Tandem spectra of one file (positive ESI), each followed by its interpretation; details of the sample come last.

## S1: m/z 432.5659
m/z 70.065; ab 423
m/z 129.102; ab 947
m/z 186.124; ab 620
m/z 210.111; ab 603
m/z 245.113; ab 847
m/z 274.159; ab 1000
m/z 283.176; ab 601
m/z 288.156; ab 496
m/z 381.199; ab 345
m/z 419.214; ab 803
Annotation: Low-mass fragments fit 70.065 C4H8N+. Elutes at 2.2 min.

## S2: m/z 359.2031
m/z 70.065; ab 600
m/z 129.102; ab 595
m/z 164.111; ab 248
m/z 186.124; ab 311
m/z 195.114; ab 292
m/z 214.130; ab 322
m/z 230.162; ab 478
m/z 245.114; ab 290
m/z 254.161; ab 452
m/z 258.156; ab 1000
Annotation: Neutral losses: C5H7NO3 to 230.162. Low-mass fragments fit 70.065 C4H8N+. Elutes at 2.2 min.

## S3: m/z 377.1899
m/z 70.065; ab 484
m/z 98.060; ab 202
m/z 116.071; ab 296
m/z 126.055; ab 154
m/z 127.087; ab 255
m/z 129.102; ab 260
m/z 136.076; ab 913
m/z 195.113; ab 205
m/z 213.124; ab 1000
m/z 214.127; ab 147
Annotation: Likely Tyr-Pro-Pro, NC(Cc1ccc(O)cc1)C(=O)N1CCCC1C(=O)N1CCCC1C(=O)O or a close isomer (C19H25N3O5, [M+H]+). Likely class: Polypeptides. The selected precursor is its M+1 isotope peak. Elutes at 2.2 min.

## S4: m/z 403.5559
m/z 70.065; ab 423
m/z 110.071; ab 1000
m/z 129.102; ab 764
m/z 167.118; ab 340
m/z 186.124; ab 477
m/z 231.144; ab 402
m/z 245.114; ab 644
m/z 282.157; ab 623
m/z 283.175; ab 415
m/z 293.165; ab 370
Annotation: Low-mass fragments fit 70.065 C4H8N+. Elutes at 2.2 min.

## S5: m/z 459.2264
m/z 70.066; ab 202; ion C4H8N+
m/z 126.054; ab 161; ion C6H8NO2+
m/z 127.087; ab 879; ion C6H11N2O+
m/z 147.076; ab 357; ion C5H11N2O3+
m/z 155.082; ab 1000
m/z 213.123; ab 218; ion C10H17N2O3+
m/z 244.129; ab 750; ion C10H18N3O4+
m/z 252.135; ab 229; ion C12H18N3O3+
m/z 326.146; ab 151; ion C13H20N5O5+
m/z 378.177; ab 157; ion C17H24N5O5+ loss of CH7NO3
Annotation: Best ion formula, uncertain: C18H31N6O8+. Another ion of the same compound would help confirm this. Elutes at 2.2 min.

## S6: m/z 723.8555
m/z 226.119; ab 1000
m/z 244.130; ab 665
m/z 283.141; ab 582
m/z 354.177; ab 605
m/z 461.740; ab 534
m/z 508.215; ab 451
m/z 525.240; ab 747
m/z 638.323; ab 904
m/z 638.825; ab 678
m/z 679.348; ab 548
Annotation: Not annotated. Elutes at 2.2 min.

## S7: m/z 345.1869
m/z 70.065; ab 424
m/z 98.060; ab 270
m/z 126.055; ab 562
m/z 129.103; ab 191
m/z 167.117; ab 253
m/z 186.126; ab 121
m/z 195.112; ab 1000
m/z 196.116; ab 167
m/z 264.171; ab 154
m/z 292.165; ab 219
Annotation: Low-mass fragments fit 70.065 C4H8N+. Elutes at 2.2 min.

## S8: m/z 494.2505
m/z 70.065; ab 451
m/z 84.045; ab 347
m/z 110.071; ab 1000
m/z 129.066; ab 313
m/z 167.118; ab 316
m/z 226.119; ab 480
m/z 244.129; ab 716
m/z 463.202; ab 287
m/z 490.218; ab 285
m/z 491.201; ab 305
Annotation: Low-mass fragments fit 70.065 C4H8N+. Elutes at 2.2 min.

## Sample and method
Species: Homo sapiens
Mass spectrometer: maXis
Treatment: after tooth brushing
Extract: methanol
Time: time point 9
Method: Vials
Material: saliva
Data set: SEED - Saliva Metabolomics
Repository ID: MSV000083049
